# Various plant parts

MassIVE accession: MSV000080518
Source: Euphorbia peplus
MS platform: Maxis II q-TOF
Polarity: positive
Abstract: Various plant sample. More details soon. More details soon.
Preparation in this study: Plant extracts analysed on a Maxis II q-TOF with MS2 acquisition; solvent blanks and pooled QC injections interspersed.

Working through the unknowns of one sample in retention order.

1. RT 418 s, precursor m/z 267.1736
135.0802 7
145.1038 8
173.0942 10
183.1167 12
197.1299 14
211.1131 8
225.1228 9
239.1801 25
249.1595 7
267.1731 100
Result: Best ion formula, uncertain: C19H23O+.

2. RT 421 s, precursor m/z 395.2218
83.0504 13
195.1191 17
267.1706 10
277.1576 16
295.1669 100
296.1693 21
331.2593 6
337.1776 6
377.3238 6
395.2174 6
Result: Best ion formula, uncertain: C25H31O4+. (p = 0.72).
Assigned peaks: 395.2174: C25H31O4+ precursor; 337.1776: C22H25O3+; 295.1669: C20H23O2+; 277.1576: C20H21O+; 267.1706: C19H23O+; 83.0504: C5H7O+

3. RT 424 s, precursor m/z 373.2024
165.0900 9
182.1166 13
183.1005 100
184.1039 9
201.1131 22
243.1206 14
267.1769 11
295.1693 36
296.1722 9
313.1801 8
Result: Best ion formula, uncertain: C22H29O5+. (p = 0.87).
Assigned peaks: 313.1801: C20H25O3+; 295.1693: C20H23O2+; 243.1206: C12H19O5+; 201.1131: C10H17O4+; 183.1005: C10H15O3+; 165.0900: C10H13O2+

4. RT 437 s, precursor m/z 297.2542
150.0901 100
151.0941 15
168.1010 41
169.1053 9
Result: Ion C17H33N2O2+, likely [M+NH4]+ of C17H29NO2; structure open. (p = 0.73).
Assigned peaks: 168.1010: C9H14NO2+; 150.0901: C9H12NO+

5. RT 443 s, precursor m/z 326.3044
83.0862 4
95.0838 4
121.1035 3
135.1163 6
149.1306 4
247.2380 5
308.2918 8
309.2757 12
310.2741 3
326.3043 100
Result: Ion C20H40NO2+, likely [M+H]+ of C20H39NO2; structure open. (p = 0.72).
Assigned peaks: 326.3043: C20H40NO2+ precursor; 310.2741: C19H36NO2+; 309.2757: C20H37O2+; 308.2918: C20H38NO+; 149.1306: C11H17+; 135.1163: C10H15+; 95.0838: C7H11+; 83.0862: C6H11+

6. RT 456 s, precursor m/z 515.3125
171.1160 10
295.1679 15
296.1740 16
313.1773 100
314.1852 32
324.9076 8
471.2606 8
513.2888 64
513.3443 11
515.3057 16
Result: Best ion formula, uncertain: C29H43N2O6+. This ion alone may not settle the call. (p = 0.70).
Assigned peaks: 515.3057: C29H43N2O6+ precursor; 295.1679: C20H23O2+; 171.1160: C13H15+

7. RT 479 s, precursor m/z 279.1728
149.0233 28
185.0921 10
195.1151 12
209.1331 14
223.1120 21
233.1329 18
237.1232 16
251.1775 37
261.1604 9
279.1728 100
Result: Best ion formula, uncertain: C20H23O+. Possibly formed in the source. (p = 0.75).
Assigned peaks: 279.1728: C20H23O+ precursor; 261.1604: C20H21+; 251.1775: C19H23+; 233.1329: C18H17+; 223.1120: C16H15O+; 209.1331: C16H17+; 195.1151: C15H15+

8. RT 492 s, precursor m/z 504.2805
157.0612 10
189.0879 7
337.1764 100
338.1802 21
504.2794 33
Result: Best ion formula, uncertain: C30H40NaO5+. The selected precursor is its M+1 isotope peak. (p = 0.75)

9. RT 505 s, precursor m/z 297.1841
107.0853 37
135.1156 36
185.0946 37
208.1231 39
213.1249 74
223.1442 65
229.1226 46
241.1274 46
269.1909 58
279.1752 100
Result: Losses from the precursor: H2O to 279.1752, CO to 269.1909, C5H8 to 229.1226.

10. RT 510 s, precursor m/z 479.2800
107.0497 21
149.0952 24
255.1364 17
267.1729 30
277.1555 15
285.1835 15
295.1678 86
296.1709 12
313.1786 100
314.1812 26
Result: Ion C30H39O5+, likely [M+H]+ of C30H38O5; structure open. Class: Prenol lipids. (p = 0.78).
Assigned peaks: 313.1786: C20H25O3+; 295.1678: C20H23O2+; 285.1835: C19H25O2+; 277.1555: C20H21O+; 267.1729: C19H23O+; 255.1364: C17H19O2+; 149.0952: C10H13O+; 107.0497: C7H7O+

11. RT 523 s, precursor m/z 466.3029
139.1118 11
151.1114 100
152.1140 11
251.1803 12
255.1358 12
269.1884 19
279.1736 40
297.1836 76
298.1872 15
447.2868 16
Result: No annotation.

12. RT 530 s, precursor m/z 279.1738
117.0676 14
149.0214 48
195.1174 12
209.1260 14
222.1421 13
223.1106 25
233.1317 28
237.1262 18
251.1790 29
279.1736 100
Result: Best ion formula, uncertain: C20H23O+. (p = 0.59).
Assigned peaks: 279.1736: C20H23O+ precursor; 251.1790: C19H23+; 237.1262: C17H17O+; 233.1317: C18H17+; 223.1106: C16H15O+; 195.1174: C15H15+; 117.0676: C9H9+

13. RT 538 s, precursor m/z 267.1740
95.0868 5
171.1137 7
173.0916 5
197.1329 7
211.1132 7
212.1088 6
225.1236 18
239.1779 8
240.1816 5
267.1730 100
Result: Best ion formula, uncertain: C19H23O+. This scan alone may not settle the call.

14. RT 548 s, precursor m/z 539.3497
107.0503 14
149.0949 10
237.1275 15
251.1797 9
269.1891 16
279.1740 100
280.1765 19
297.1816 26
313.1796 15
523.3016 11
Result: Tentative formulas, best first: C30H52O6P+ (score 0.34, explains 92%).

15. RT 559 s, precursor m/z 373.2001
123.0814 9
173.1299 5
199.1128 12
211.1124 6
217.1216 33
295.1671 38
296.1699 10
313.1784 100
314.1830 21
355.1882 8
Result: Ion C22H29O5+, likely [M+H]+ of C22H28O5; structure open. (p = 0.82).
Assigned peaks: 355.1882: C22H27O4+; 313.1784: C20H25O3+; 295.1671: C20H23O2+; 217.1216: C14H17O2+; 211.1124: C15H15O+; 199.1128: C14H15O+; 173.1299: C13H17+; 123.0814: C8H11O+

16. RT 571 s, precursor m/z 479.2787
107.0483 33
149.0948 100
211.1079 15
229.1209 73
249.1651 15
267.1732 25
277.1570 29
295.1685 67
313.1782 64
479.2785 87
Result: Best ion formula, uncertain: C30H39O5+. (p = 0.77).
Assigned peaks: 479.2785: C30H39O5+ precursor; 313.1782: C20H25O3+; 295.1685: C20H23O2+; 277.1570: C20H21O+; 267.1732: C19H23O+; 249.1651: C19H21+; 229.1209: C15H17O2+; 149.0948: C10H13O+; 107.0483: C7H7O+

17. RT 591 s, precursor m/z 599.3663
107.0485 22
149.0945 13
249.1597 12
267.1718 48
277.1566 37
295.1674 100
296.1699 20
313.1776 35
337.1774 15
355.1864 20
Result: Best ion formula, uncertain: C34H51N2O7+. This ion alone may not settle the call. (p = 0.73).
Assigned peaks: 249.1597: C14H21N2O2+; 149.0945: C10H13O+; 107.0485: C7H7O+

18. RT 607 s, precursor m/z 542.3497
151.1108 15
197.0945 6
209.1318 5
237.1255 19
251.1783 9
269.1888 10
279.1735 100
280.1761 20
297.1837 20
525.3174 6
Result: Best ion formula, uncertain: C32H48NO6+. This scan alone may not settle the call. (p = 0.71).
Assigned peaks: 525.3174: C32H45O6+; 297.1837: C20H25O2+; 279.1735: C20H23O+; 269.1888: C19H25O+; 251.1783: C19H23+; 237.1255: C17H17O+; 209.1318: C16H17+; 197.0945: C14H13O+; 151.1108: C10H15O+

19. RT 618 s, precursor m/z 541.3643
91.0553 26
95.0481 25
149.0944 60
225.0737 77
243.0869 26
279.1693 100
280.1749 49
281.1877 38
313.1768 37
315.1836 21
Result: Tentative formulas, best first: C32H49N2O5+ (score 0.14, explains 92%).

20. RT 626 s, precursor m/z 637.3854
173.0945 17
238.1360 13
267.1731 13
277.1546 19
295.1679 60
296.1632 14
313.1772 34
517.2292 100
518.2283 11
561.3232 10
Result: Best ion formula, uncertain: C37H53N2O7+. This ion alone may not settle the call. (p = 0.71).
Assigned peaks: 561.3232: C35H45O6+; 296.1632: C19H22NO2+; 295.1679: C20H23O2+; 267.1731: C19H23O+; 173.0945: C12H13O+

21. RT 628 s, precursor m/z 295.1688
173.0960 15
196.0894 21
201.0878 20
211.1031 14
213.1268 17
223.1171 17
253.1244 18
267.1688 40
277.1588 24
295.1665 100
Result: Best ion formula, uncertain: C20H23O2+.

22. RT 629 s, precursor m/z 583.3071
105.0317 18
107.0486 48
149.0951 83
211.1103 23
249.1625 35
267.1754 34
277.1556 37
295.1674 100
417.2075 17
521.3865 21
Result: Tentative formulas, best first: C25H47N2O13+ (score 0.22, explains 92%).

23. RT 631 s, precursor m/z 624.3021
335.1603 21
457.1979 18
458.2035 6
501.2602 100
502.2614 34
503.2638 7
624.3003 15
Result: Tentative formulas, best first: C31H46NO12+ (score 0.13, explains 97%).

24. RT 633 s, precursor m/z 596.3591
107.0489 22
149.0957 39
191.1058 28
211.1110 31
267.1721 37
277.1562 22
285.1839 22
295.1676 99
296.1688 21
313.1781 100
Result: Best ion formula, uncertain: C35H50NO7+. (p = 0.75).
Assigned peaks: 313.1781: C20H25O3+; 295.1676: C20H23O2+; 285.1839: C19H25O2+; 277.1562: C20H21O+; 267.1721: C19H23O+; 211.1110: C15H15O+; 191.1058: C12H15O2+; 149.0957: C10H13O+; 107.0489: C7H7O+

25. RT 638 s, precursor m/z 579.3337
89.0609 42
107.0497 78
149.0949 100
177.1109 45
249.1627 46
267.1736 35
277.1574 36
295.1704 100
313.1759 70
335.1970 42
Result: Best ion formula, uncertain: C35H47O7+. This scan alone may not settle the call. (p = 0.77).
Assigned peaks: 335.1970: C23H27O2+; 313.1759: C20H25O3+; 295.1704: C20H23O2+; 277.1574: C20H21O+; 267.1736: C19H23O+; 249.1627: C19H21+; 149.0949: C10H13O+; 107.0497: C7H7O+

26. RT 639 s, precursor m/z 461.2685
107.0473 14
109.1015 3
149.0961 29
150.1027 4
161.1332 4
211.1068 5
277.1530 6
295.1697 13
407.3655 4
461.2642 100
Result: Best ion formula, uncertain: C30H37O4+. This ion alone may not settle the call. (p = 0.76).
Assigned peaks: 461.2642: C30H37O4+ precursor; 295.1697: C20H23O2+; 161.1332: C12H17+; 149.0961: C10H13O+; 109.1015: C8H13+; 107.0473: C7H7O+

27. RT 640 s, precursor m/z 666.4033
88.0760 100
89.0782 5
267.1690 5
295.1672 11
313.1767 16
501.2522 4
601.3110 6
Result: By mass alone: 88.0760 C4H10NO+. Tentative formulas, best first: C32H60NO13+ (score 0.15, explains 84%); C39H56NO8+ (score 0.09, explains 84%).

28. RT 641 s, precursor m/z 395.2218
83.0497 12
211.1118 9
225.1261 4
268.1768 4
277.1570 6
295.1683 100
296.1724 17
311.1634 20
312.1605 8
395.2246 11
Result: Best ion formula, uncertain: C25H31O4+. (p = 0.72).
Assigned peaks: 395.2246: C25H31O4+ precursor; 311.1634: C20H23O3+; 295.1683: C20H23O2+; 277.1570: C20H21O+; 225.1261: C16H17O+; 211.1118: C15H15O+; 83.0497: C5H7O+

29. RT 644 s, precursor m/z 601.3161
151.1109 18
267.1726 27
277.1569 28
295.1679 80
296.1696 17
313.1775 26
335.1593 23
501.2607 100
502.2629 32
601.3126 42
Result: Best ion formula, uncertain: C35H46NaO7+. (p = 0.51).
Assigned peaks: 601.3126: C35H46NaO7+ precursor; 151.1109: C10H15O+

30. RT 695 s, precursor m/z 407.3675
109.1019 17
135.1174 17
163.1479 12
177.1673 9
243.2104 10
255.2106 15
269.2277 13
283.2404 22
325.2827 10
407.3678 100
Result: Best ion formula, uncertain: C30H47+. (p = 0.56).
Assigned peaks: 407.3678: C30H47+ precursor; 283.2404: C21H31+; 269.2277: C20H29+; 255.2106: C19H27+; 243.2104: C18H27+; 163.1479: C12H19+; 135.1174: C10H15+; 109.1019: C8H13+
